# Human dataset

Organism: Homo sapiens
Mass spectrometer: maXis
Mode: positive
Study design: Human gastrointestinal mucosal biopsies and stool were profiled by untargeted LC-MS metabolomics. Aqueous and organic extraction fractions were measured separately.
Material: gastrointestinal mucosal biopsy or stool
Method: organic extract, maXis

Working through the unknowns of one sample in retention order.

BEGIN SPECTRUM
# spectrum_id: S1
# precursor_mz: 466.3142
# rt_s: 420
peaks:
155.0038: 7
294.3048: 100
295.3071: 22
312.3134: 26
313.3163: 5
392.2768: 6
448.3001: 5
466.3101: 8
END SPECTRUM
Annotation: Tentative composition C26H44NO6+. Possibly formed in the source. Much of the strong signal is not assigned to this ion.

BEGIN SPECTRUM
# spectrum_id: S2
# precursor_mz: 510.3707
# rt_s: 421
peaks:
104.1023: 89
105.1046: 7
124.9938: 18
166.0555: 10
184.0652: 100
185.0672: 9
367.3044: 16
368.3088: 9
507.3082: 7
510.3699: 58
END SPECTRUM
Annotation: Tentative composition C26H57NO4PS+.

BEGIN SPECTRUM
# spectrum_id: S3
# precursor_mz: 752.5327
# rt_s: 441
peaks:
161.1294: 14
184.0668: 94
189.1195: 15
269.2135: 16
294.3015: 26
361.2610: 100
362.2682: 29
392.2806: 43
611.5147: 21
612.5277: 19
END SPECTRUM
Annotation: Mass differences fit C2H8NO4P to 611.5147.

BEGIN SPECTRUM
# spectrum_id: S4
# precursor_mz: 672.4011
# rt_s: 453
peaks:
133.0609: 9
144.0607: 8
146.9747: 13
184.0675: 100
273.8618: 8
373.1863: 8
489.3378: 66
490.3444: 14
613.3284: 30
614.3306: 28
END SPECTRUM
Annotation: Mass differences fit C3H9N to 613.3284.

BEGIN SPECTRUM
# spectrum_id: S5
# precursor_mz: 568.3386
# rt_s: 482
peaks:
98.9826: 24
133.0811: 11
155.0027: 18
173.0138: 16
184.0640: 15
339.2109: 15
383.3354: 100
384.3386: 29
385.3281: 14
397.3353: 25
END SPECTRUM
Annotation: Unknown.

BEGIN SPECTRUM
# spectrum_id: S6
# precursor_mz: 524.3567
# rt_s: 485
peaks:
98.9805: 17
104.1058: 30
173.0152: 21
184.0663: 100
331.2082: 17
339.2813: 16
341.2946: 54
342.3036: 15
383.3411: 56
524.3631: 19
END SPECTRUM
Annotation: Fragments with one fitting formula: 104.1058 C5H14NO+.

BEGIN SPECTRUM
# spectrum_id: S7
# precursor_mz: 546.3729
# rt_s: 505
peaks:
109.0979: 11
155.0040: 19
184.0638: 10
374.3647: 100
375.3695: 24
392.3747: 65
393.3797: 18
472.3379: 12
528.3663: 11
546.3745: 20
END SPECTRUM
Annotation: Unassigned.

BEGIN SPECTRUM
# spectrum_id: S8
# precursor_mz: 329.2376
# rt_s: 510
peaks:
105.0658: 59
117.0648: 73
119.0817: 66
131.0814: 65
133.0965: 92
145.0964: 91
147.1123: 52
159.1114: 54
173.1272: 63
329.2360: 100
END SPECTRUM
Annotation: Fragments with one fitting formula: 117.0648 C4H9N2O2+.

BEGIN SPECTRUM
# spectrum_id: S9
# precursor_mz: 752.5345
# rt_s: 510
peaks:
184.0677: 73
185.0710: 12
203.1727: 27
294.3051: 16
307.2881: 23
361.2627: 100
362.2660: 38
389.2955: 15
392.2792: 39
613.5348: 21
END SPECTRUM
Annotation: Unknown.

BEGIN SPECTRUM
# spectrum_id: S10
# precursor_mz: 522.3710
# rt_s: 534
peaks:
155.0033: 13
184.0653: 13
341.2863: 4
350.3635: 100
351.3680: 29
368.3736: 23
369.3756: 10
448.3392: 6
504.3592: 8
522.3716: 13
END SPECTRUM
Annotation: Tentative formulas, best first: C29H52N3O3S+ (62% of fragment height).

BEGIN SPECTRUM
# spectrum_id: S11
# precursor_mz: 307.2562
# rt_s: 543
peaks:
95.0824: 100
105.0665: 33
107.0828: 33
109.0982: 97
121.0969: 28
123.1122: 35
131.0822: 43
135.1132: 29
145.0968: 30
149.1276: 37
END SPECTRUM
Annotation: No annotation.

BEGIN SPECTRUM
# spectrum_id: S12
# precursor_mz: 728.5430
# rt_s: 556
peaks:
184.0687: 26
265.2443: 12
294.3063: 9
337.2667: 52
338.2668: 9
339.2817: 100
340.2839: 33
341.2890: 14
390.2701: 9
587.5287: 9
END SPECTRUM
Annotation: Unassigned.

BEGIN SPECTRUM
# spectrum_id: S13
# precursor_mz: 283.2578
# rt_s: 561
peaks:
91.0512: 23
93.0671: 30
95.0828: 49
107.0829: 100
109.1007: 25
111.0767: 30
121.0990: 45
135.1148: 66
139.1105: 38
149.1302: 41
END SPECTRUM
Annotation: No confident match or formula.

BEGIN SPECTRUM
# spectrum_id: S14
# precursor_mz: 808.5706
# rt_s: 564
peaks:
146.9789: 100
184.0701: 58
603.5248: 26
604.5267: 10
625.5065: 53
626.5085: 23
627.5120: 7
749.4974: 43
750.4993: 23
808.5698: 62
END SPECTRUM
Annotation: Tentative composition C42H83NO11P+. This scan alone may not settle the call. Confidence 0.53.
Assigned peaks: 808.5698 C42H83NO11P+ (precursor); 749.4974 C39H74O11P+ (C3H9N lost)
Ranked candidates for C42H82NO11P [M+H]+: CCCCCCCCCCCCCCCC(=O)OCC(COP(=O)([O-])OCC[N+](C)(C)C)OC(=O)CCCCCCCC1OOC(CCCCCCCC)O1: 20%; none of these: 80%

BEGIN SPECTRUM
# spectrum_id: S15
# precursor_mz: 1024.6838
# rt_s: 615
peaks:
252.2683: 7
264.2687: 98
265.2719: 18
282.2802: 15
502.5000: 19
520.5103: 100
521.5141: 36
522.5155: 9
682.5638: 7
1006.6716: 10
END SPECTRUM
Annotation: Ion formula C52H98NO18+; adduct and structure open. Much of the strong signal is not assigned to this ion.

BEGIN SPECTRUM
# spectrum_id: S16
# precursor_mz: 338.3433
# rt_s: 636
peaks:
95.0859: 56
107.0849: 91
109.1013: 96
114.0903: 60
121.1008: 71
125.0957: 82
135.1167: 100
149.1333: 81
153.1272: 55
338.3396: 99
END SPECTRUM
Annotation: Likely formula C22H43NO ([M+H]+, ion C22H44NO+). Likely class: Fatty Acyls. Confidence 0.96.
Assigned peaks: 338.3396 C22H44NO+ (precursor); 153.1272 C10H17O+; 149.1333 C11H17+; 135.1167 C10H15+; 125.0957 C8H13O+; 121.1008 C9H13+; 114.0903 C6H12NO+; 109.1013 C8H13+; 107.0849 C8H11+; 95.0859 C7H11+

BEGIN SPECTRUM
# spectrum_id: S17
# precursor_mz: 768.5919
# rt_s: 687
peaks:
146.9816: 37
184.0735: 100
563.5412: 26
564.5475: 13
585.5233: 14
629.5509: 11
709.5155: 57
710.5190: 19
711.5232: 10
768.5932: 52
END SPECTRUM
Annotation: Mass differences fit C3H9N to 709.5155.

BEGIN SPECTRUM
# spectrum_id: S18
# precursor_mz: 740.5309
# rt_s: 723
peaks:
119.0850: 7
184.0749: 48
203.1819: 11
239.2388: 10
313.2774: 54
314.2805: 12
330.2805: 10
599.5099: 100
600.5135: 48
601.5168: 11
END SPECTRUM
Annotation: Mass differences fit C2H8NO4P to 599.5099. Fragments with one fitting formula: 119.0850 C9H11+.

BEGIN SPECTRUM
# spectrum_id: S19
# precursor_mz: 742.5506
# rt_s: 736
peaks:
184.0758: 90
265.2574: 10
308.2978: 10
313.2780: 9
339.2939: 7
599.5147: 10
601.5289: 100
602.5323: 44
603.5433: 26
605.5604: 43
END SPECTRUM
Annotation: Mass differences fit C2H8NO4P to 601.5289.

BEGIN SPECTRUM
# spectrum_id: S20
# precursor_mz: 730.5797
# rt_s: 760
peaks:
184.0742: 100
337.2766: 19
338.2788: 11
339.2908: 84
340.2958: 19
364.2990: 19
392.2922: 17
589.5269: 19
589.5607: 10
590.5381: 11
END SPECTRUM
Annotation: Ion formula C41H81NO7P+; adduct and structure open. Likely class: Glycerophospholipids. This scan alone may not settle the call. Confidence 0.98.
Assigned peaks: 589.5269 C35H74O4P+; 338.2788 C17H41NO3P+

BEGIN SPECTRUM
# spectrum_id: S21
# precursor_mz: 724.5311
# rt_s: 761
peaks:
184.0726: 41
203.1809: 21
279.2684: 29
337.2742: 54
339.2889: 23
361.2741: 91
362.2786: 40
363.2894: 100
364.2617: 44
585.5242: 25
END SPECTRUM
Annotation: Tentative composition C41H75NO7P+. This scan alone may not settle the call. Confidence 0.83.
Assigned peaks: 585.5242 C39H69O3+; 363.2894 C23H39O3+; 361.2741 C23H37O3+; 339.2889 C21H39O3+; 337.2742 C21H37O3+; 279.2684 C19H35O+; 184.0726 C5H15NO4P+

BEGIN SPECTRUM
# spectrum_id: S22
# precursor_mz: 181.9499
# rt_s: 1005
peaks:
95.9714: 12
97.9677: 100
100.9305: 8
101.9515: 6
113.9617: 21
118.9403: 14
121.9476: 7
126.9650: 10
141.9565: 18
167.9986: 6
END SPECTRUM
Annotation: Likely inorganic or metal-containing ion. Confidence 0.80.
